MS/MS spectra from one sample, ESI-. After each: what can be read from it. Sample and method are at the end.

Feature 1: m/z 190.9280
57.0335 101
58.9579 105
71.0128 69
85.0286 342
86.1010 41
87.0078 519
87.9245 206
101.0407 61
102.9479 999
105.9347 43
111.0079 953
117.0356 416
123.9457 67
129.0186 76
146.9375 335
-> Reads as inorganic or metal-containing ion. Confidence 0.80. The spectrum may be mixed. Observed at 54 s. Collision energy 57.

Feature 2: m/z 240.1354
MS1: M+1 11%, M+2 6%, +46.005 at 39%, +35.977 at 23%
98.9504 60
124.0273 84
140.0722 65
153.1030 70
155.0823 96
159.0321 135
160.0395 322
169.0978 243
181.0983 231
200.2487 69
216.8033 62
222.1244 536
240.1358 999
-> Fragments: 222.1244 C11H16N3O2-, 181.0983 C9H13N2O2-, 169.0978 C8H13N2O2-. Tentatively CC(C)CC1NC(=O)C(CCC(N)=O)NC1=O or a related isomer (C11H19N3O3, [M-H]-). Confidence 0.56. Observed at 52 s. Collision energy 57.
Candidates for C11H19N3O3 [M-H]-, with the chance of each: CC(C)CC1NC(=O)C(CCC(N)=O)NC1=O 56%; 3-(5-butan-2-yl-3,6-dioxopiperazin-2-yl)propanamide, CCC(C)C1NC(=O)C(CCC(N)=O)NC1=O (in silico) 4%; none of these 40%

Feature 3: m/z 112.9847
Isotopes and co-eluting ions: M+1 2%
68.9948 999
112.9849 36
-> Likely Trifluoroacetic acid, O=C(O)C(F)(F)F (C2HF3O2, [M-H]-). This scan alone may not settle the call. Confidence 0.77. Observed at 51 s. Collision energy 57.
Candidates for C2HF3O2 [M-H]-, with the chance of each: Trifluoroacetic acid, O=C(O)C(F)(F)F 77%; none of these 23%

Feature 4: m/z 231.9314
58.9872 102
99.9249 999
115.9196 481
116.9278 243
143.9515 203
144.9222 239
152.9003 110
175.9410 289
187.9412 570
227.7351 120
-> Reads as inorganic or metal-containing ion. Confidence 0.80. Observed at 50 s. Collision energy 57.

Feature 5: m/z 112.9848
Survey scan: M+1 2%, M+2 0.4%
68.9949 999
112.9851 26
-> Tentatively Trifluoroacetic acid, O=C(O)C(F)(F)F (C2HF3O2, [M-H]-). Confidence 0.60. Observed at 46 s. Collision energy 57.
Candidates for C2HF3O2 [M-H]-, with the chance of each: Trifluoroacetic acid, O=C(O)C(F)(F)F 60%; none of these 40%

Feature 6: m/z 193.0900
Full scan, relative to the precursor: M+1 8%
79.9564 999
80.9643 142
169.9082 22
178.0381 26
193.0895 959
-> C8H17O3S-; most likely C8H18O3S as [M-H]-. No structure assigned. Confidence 0.78. Observed at 45 s. Collision energy 57.
Candidates for C8H18O3S [M-H]-, with the chance of each: octane-1-sulfonic acid, CCCCCCCCS(=O)(=O)O 21%; none of these 79%

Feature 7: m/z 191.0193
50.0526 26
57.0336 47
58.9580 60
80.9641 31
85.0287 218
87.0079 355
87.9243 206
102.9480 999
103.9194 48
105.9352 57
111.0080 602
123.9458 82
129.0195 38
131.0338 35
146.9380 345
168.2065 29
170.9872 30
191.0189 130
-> Fragments: 111.0080 C5H3O3-, 87.0079 C3H3O3-, 85.0287 C4H5O2-, 57.0336 C3H5O-. C6H8O7, seen as [M-H]-; assigned to Citric acid, O=C(O)CC(O)(CC(=O)O)C(=O)O. Some main peaks are unassigned, so the spectrum may be mixed. The spectrum may be mixed. Observed at 53 s. Collision energy 57.

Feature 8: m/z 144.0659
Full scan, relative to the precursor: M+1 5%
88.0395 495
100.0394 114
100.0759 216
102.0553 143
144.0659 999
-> Assigned ions: 102.0553 C4H8NO2-, 100.0759 C5H10NO-, 100.0394 C4H6NO2-, 88.0395 C3H6NO2-. Best ion formula, uncertain: C6H10NO3-. Confidence 0.73. Observed at 51 s. Collision energy 57.

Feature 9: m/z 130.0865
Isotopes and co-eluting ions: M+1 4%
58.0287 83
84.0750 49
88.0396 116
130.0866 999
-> C6H12NO2-; most likely C6H13NO2 as [M-H]-. No structure assigned. This scan alone may not settle the call. Confidence 0.87. Observed at 51 s. Collision energy 57.
Candidates for C6H13NO2 [M-H]-, with the chance of each: Leucine, CC(C)CC(N)C(=O)O 10%; Isoleucine, CCC(C)C(N)C(=O)O 3%; none of these 87%

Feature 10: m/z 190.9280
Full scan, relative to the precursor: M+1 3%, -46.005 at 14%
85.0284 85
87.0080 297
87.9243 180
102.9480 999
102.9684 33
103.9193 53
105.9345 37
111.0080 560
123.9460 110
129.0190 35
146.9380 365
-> Reads as inorganic or metal-containing ion. Confidence 0.80. Observed at 45 s. Collision energy 57.

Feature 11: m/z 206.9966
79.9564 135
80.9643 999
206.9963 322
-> C6H7O6S-; most likely C6H8O6S as [M-H]-. No structure assigned. Confidence 0.74. Observed at 51 s. Collision energy 57.
Candidates for C6H8O6S [M-H]-, with the chance of each: furaneol sulfate, CC1=C(OS(=O)(=O)O)C(=O)C(C)O1 8%; 2-(2,5-dioxooxolan-3-yl)ethanesulfonic acid, O=C1CC(CCS(=O)(=O)O)C(=O)O1 4%; 2,7-dioxooxepane-4-sulfonic acid, O=C1CCC(S(=O)(=O)O)CC(=O)O1 3%; none of these 85%

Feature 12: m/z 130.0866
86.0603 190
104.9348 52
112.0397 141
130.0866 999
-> Best ion formula, uncertain: C6H12NO2-. The spectrum may be mixed. Observed at 46 s. Collision energy 57.

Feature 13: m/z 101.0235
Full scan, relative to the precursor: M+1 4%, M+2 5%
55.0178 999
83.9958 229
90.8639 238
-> Best ion formula, uncertain: C4H5O3-. Confidence 0.58. Observed at 44 s. Collision energy 57.

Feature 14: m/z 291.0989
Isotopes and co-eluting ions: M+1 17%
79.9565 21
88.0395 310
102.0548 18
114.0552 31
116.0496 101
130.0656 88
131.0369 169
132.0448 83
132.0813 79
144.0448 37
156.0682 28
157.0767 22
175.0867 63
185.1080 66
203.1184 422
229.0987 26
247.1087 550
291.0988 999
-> Assigned ions: 247.1087 C13H15N2O3-, 203.1184 C12H15N2O-, 88.0395 C3H6NO2-. Best ion formula, uncertain: C14H15N2O5-. Confidence 0.56. Observed at 53 s. Collision energy 57.

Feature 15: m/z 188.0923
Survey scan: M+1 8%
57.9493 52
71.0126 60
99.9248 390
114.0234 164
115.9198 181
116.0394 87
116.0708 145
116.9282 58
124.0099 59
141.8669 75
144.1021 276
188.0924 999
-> Main product ions: 144.1021 C7H14NO2-, 116.0708 C5H10NO2-. C8H14NO4-; most likely C8H15NO4 as [M-H]-. No structure assigned. Observed at 54 s. Collision energy 57.

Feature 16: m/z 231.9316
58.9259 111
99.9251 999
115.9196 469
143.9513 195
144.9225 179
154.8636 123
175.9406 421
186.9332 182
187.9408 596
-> Reads as inorganic or metal-containing ion. Confidence 0.80. Observed at 46 s. Collision energy 57.

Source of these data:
MS platform: Thermo Q Exactive HF hybrid Orbitrap
Run type: medium control
Dose: 20 µM
Treatment: Mosapridecitrate
Material: bacterial growth medium
Medium: Brain Heart Infusion
Sample: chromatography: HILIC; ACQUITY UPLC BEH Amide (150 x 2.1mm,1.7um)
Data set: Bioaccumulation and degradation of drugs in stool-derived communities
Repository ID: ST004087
